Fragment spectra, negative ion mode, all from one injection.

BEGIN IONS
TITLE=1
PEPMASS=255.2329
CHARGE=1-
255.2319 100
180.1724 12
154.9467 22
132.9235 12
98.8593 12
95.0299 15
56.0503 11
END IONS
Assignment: Best ion formula, uncertain: C16H31O2-. Retention 15.0 min. Collision energy 35.

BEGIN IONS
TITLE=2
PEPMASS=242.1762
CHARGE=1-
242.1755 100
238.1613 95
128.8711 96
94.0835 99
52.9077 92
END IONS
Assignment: Ion formula C13H24NO3-; adduct and structure open. A better scan would help confirm this. Some main peaks are unassigned, so the spectrum may be mixed. Retention 15.0 min. Collision energy 35.

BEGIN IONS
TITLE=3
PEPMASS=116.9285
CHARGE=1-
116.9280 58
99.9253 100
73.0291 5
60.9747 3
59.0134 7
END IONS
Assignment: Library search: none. Formula: undetermined. Retention 15.0 min. Collision energy 35.

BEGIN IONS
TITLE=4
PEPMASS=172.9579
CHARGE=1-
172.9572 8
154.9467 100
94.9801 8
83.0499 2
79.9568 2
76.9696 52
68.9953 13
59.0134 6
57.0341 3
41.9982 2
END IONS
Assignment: Reads as inorganic or metal-containing ion. Retention 15.0 min. Collision energy 35.

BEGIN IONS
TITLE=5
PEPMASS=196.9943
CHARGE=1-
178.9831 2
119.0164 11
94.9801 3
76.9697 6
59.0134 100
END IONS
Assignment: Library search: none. Candidate ion formulas, none certain: C5H9O4S2- (78% of fragment height). Top candidate: [M-H]- of C5H10O4S2. Assuming C5H9O4S2-: fragment formulas: 119.0164 C4H7O2S-, 76.9697 CHO2S-, 59.0134 C2H3O2-. Retention 15.0 min. Collision energy 35.

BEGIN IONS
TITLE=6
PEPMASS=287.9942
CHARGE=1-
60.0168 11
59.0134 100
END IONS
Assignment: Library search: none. Candidate ion formulas, none certain: C8H8N3O5P2- (66% of fragment height). Low-mass fragments fit 59.0134 C2H3O2-. Retention 15.0 min. Collision energy 35.

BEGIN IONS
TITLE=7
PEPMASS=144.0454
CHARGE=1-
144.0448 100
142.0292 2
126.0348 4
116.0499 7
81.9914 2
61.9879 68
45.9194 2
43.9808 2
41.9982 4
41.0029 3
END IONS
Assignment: Ion formula C9H6NO-; adduct and structure open. Retention 15.0 min. Collision energy 35.

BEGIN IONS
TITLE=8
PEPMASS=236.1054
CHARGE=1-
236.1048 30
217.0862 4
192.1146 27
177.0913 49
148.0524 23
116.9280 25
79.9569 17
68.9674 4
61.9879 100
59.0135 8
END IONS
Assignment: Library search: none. Candidate ion formulas, none certain: C9H19NO4P- (71% of fragment height). Neutral losses: CO2 to 192.1146. Low-mass fragments fit 59.0135 C2H3O2-. Retention 15.0 min. Collision energy 35.

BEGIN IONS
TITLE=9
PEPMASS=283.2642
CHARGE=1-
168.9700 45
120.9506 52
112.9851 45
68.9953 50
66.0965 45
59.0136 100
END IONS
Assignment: C18H35O2-; most likely C18H36O2 as [M-H]-. No structure assigned. Some main peaks are unassigned, so the spectrum may be mixed. Retention 15.0 min. Collision energy 35.

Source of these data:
Organism or sample type: Homo sapiens
Acquired on: Thermo Orbitrap Fusion Lumos Tribrid
Preparation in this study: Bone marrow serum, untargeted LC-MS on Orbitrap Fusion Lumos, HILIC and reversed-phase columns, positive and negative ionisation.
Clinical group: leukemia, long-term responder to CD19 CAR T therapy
Method: HILIC negative
Material: bone marrow serum
Time: day 28 after CAR T infusion
Treatment: CD19 CAR T cell therapy
Study: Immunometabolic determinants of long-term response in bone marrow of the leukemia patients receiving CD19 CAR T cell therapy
